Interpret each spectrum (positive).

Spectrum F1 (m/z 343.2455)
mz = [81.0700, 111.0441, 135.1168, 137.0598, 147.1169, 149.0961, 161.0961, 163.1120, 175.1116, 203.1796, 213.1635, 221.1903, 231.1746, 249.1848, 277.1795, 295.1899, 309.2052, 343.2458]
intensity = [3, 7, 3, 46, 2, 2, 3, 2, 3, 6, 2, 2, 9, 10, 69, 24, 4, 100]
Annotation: Tentative composition C19H35O5+. This scan alone may not settle the call. (p = 0.52). Retention time: 4.1 min.
Peaks: 343.2458: C19H35O5+ (precursor); 309.2052: C18H29O4+ loss of CH6O; 295.1899: C17H27O4+ loss of C2H8O; 277.1795: C17H25O3+ loss of C2H10O2; 249.1848: C16H25O2+ loss of C3H10O3; 231.1746: C16H23O+; 175.1116: C12H15O+; 137.0598: C8H9O2+; 135.1168: C10H15+; 111.0441: C6H7O2+; 81.0700: C6H9+

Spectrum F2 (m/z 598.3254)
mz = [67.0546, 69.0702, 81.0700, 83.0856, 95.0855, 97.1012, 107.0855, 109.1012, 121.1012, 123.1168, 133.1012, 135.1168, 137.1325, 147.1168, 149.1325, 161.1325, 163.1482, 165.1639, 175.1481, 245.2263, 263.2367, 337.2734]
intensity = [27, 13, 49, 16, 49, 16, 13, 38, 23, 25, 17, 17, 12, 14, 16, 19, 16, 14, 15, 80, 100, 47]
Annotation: A weak lead: SQMG 18:2, C27H48O11S, [M+NH4]+. (p = 0.57). Retention time: 4.2 min.
Peaks: 337.2734: C21H37O3+; 263.2367: C18H31O+; 245.2263: C18H29+; 175.1481: C13H19+; 165.1639: C12H21+; 163.1482: C12H19+; 161.1325: C12H17+; 149.1325: C11H17+; 147.1168: C11H15+; 137.1325: C10H17+; 135.1168: C10H15+; 133.1012: C10H13+; 123.1168: C9H15+; 121.1012: C9H13+; 109.1012: C8H13+; 107.0855: C8H11+; 97.1012: C7H13+; 95.0855: C7H11+; 83.0856: C6H11+; 81.0700: C6H9+; 69.0702: C5H9+; 67.0546: C5H7+

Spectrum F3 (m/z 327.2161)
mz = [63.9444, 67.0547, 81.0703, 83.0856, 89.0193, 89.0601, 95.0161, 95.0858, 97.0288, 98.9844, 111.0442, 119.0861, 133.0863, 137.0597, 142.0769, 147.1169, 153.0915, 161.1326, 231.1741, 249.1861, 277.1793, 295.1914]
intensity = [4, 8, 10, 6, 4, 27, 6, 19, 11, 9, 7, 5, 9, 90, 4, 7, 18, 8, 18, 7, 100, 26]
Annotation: Likely formula C18H30O5 ([M+H]+, ion C18H31O5+). (p = 0.86). Retention time: 4.1 min.
Peaks: 295.1914: C17H27O4+ loss of CH4O; 277.1793: C17H25O3+ loss of CH6O2; 249.1861: C16H25O2+ loss of C2H6O3; 231.1741: C16H23O+ loss of C2H8O4; 161.1326: C12H17+; 153.0915: C9H13O2+; 147.1169: C11H15+; 137.0597: C8H9O2+; 119.0861: C9H11+; 111.0442: C6H7O2+; 97.0288: C5H5O2+; 95.0858: C7H11+; 83.0856: C6H11+; 81.0703: C6H9+; 67.0547: C5H7+

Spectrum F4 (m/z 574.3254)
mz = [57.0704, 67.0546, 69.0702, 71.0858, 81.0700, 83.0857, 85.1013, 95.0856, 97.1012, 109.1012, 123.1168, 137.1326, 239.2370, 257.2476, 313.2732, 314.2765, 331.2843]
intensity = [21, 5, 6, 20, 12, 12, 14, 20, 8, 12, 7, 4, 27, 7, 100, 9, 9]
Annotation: A weak lead: SQMG 16:0, C25H48O11S, [M+NH4]+. (p = 0.58). Retention time: 4.3 min.
Peaks: 331.2843: C19H39O4+; 313.2732: C19H37O3+; 257.2476: C16H33O2+; 239.2370: C16H31O+; 137.1326: C10H17+; 123.1168: C9H15+; 109.1012: C8H13+; 97.1012: C7H13+; 95.0856: C7H11+; 85.1013: C6H13+; 83.0857: C6H11+; 81.0700: C6H9+; 71.0858: C5H11+; 69.0702: C5H9+; 67.0546: C5H7+; 57.0704: C4H9+

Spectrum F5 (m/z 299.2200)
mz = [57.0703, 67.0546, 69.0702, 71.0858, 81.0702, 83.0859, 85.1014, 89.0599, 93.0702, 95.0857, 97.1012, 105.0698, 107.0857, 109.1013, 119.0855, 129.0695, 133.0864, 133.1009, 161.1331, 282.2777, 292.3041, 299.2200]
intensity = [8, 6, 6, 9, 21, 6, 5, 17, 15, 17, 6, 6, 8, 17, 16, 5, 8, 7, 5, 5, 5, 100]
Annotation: Tentative composition C17H31O4+. This scan alone may not settle the call. (p = 0.74). Retention time: 4.1 min.
Peaks: 299.2200: C17H31O4+ (precursor); 161.1331: C12H17+; 133.1009: C10H13+; 129.0695: C10H9+; 119.0855: C9H11+; 109.1013: C8H13+; 107.0857: C8H11+; 105.0698: C8H9+; 97.1012: C7H13+; 95.0857: C7H11+; 93.0702: C7H9+; 85.1014: C6H13+; 83.0859: C6H11+; 81.0702: C6H9+; 71.0858: C5H11+; 69.0702: C5H9+; 67.0546: C5H7+; 57.0703: C4H9+

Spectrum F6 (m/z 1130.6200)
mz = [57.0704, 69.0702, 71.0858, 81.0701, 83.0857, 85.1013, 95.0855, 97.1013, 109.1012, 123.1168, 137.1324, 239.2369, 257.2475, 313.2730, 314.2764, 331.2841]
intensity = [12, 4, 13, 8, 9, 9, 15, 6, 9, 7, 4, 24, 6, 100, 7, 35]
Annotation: A weak lead: SQMG 16:0, C25H48O11S, [2M+NH4]+. Another ion of the same compound would help confirm this. (p = 0.63). Retention time: 4.3 min.
Peaks: 331.2841: C19H39O4+; 313.2730: C19H37O3+; 257.2475: C16H33O2+; 239.2369: C16H31O+; 137.1324: C10H17+; 123.1168: C9H15+; 109.1012: C8H13+; 97.1013: C7H13+; 95.0855: C7H11+; 85.1013: C6H13+; 83.0857: C6H11+; 81.0701: C6H9+; 71.0858: C5H11+; 57.0704: C4H9+

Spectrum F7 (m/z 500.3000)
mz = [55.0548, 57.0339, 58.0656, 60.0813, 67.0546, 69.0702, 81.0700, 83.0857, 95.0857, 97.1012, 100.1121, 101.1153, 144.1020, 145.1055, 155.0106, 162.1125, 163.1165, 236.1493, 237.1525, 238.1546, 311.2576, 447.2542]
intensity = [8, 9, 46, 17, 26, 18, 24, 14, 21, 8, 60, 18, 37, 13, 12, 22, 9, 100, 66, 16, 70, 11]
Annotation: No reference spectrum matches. Formula candidates: C29H42NO6+ (82% of fragment height). Assuming C29H42NO6+: fragments: 447.2542 C29H35O4+, 311.2576 C19H35O3+, 236.1493 C10H22NO5+, 162.1125 C7H16NO3+, 144.1020 C7H14NO2+, 100.1121 C6H14N+, 97.1012 C7H13+, 95.0857 C7H11+, 83.0857 C6H11+, 81.0700 C6H9+, 69.0702 C5H9+, 67.0546 C5H7+, 60.0813 C3H10N+, 58.0656 C3H8N+, 57.0339 C3H5O+, 55.0548 C4H7+. Retention time: 4.3 min.

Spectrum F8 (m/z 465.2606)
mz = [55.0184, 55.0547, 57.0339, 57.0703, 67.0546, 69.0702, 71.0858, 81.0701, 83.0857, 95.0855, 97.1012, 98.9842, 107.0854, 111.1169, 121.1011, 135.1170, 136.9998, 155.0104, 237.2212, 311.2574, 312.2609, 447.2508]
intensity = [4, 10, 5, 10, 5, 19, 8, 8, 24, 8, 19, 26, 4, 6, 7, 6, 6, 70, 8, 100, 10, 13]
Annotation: A weak lead: LPG 16:1, C22H43O9P, [M+H-H2O]+. (p = 0.60). Retention time: 4.2 min.
Peaks: 447.2508: C22H40O7P+ loss of H2O; 311.2574: C19H35O3+; 237.2212: C16H29O+; 155.0104: C3H8O5P+; 136.9998: C3H6O4P+; 135.1170: C10H15+; 121.1011: C9H13+; 111.1169: C8H15+; 98.9842: H4O4P+; 97.1012: C7H13+; 95.0855: C7H11+; 83.0857: C6H11+; 81.0701: C6H9+; 71.0858: C5H11+; 69.0702: C5H9+; 67.0546: C5H7+; 57.0703: C4H9+; 57.0339: C3H5O+; 55.0547: C4H7+; 55.0184: C3H3O+

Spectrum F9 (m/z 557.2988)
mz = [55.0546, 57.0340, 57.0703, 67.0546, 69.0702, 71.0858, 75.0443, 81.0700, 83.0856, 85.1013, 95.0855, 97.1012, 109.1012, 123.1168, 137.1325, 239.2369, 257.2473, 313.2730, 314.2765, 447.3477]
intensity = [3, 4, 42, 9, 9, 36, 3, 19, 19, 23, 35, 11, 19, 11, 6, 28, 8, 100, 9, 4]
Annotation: Likely the lipid SQMG 16:0 (C25H48O11S, [M+H]+). (p = 0.73). Retention time: 4.3 min.
Peaks: 313.2730: C19H37O3+; 257.2473: C16H33O2+; 239.2369: C16H31O+; 137.1325: C10H17+; 123.1168: C9H15+; 109.1012: C8H13+; 97.1012: C7H13+; 95.0855: C7H11+; 85.1013: C6H13+; 83.0856: C6H11+; 81.0700: C6H9+; 71.0858: C5H11+; 69.0702: C5H9+; 67.0546: C5H7+; 57.0703: C4H9+

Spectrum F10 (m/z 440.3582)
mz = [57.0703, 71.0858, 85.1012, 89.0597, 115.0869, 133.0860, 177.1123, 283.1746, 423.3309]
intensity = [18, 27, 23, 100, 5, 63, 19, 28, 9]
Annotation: [M+NH4]+ of C22H46O7; a weak lead is CCCCCCCCCCOCCOCCOCCOCCOCCOCCO or something close to it. Likely class: Organooxygen compounds. (p = 0.64). Retention time: 4.3 min.
Peaks: 423.3309: C22H47O7+ loss of NH3; 283.1746: C12H27O7+; 177.1123: C8H17O4+; 133.0860: C6H13O3+; 89.0597: C4H9O2+; 85.1012: C6H13+; 71.0858: C5H11+; 57.0703: C4H9+
Ranked candidates for C22H46O7 [M+NH4]+: CCCCCCCCCCOCCOCCOCCOCCOCCOCCO, p=0.64; CC(C)CCCCCCCOCCOCCOCCOCCOCCOCCO, p=0.06; something else, p=0.30

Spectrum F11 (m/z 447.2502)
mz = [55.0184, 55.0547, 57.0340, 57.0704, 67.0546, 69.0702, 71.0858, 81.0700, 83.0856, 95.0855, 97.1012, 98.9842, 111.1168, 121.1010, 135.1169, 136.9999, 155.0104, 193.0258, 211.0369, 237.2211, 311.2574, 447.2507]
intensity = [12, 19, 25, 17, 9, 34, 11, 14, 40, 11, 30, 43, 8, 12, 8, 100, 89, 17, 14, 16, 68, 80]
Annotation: Tentative composition C22H40O7P+. Another ion of the same compound would help confirm this. (p = 0.71). Retention time: 4.3 min.
Peaks: 447.2507: C22H40O7P+ (precursor); 311.2574: C19H35O3+; 237.2211: C16H29O+; 211.0369: C6H12O6P+; 193.0258: C6H10O5P+; 155.0104: C3H8O5P+; 136.9999: C3H6O4P+; 135.1169: C10H15+; 121.1010: C9H13+; 111.1168: C8H15+; 98.9842: H4O4P+; 97.1012: C7H13+; 95.0855: C7H11+; 83.0856: C6H11+; 81.0700: C6H9+; 71.0858: C5H11+; 69.0702: C5H9+; 67.0546: C5H7+; 57.0704: C4H9+; 57.0340: C3H5O+; 55.0547: C4H7+; 55.0184: C3H3O+

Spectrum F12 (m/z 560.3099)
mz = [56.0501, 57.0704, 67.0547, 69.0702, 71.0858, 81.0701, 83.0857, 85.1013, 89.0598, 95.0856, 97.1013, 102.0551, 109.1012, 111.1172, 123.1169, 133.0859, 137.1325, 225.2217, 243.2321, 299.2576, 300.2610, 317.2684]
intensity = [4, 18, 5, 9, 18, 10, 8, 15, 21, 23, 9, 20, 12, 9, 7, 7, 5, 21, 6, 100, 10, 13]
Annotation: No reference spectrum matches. No formula scored well. Small ions: 137.1325 C10H17+, 123.1169 C9H15+, 111.1172 C8H15+, 109.1012 C8H13+, 102.0551 C4H8NO2+, 97.1013 C7H13+, 95.0856 C7H11+, 89.0598 C4H9O2+, 85.1013 C6H13+, 83.0857 C6H11+, 81.0701 C6H9+, 71.0858 C5H11+, 69.0702 C5H9+, 57.0704 C4H9+. Commonly read as 89.0598 (polyethylene glycol unit), though other structures fit. Retention time: 4.1 min.

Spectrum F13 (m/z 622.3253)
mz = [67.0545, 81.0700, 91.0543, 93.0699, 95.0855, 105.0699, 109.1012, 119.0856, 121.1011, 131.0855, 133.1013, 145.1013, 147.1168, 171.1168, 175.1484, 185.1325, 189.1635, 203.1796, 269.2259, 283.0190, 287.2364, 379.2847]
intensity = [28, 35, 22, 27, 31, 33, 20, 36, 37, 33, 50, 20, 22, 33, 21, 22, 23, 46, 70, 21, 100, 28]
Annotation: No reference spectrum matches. No formula scored well. Small ions: 171.1168 C13H15+, 147.1168 C11H15+, 145.1013 C11H13+, 133.1013 C10H13+, 131.0855 C10H11+, 121.1011 C9H13+, 119.0856 C9H11+, 109.1012 C8H13+, 105.0699 C8H9+, 95.0855 C7H11+, 93.0699 C7H9+, 91.0543 C7H7+, 81.0700 C6H9+, 67.0545 C5H7+. Commonly read as 91.0543 (benzyl or tropylium), though other structures fit. Retention time: 4.2 min.

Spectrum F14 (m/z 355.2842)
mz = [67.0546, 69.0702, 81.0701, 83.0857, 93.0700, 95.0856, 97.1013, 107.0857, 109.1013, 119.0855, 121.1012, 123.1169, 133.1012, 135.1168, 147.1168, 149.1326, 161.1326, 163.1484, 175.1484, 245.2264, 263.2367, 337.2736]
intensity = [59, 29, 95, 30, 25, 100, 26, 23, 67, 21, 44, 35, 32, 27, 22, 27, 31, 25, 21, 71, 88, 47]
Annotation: Likely formula C21H38O4 ([M+H]+, ion C21H39O4+). (p = 0.97). Retention time: 4.1 min.
Peaks: 337.2736: C21H37O3+ loss of H2O; 263.2367: C18H31O+ loss of C3H8O3; 245.2264: C18H29+; 175.1484: C13H19+; 163.1484: C12H19+; 161.1326: C12H17+; 149.1326: C11H17+; 147.1168: C11H15+; 135.1168: C10H15+; 133.1012: C10H13+; 123.1169: C9H15+; 121.1012: C9H13+; 119.0855: C9H11+; 109.1013: C8H13+; 107.0857: C8H11+; 97.1013: C7H13+; 95.0856: C7H11+; 93.0700: C7H9+; 83.0857: C6H11+; 81.0701: C6H9+; 69.0702: C5H9+; 67.0546: C5H7+

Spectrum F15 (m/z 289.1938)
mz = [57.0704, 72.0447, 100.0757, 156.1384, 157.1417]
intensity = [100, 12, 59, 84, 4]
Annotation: Tentative composition C20H26Na+. Another ion of the same compound would help confirm this. Some main peaks are unassigned, so the spectrum may be mixed. Retention time: 4.3 min.

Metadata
Source given for the study: environmental samples
Instrument: Q Exactive
Preparation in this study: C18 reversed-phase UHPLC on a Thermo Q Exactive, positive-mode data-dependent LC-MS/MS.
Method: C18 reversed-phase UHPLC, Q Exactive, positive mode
Project: EMP 500 Metabolomics
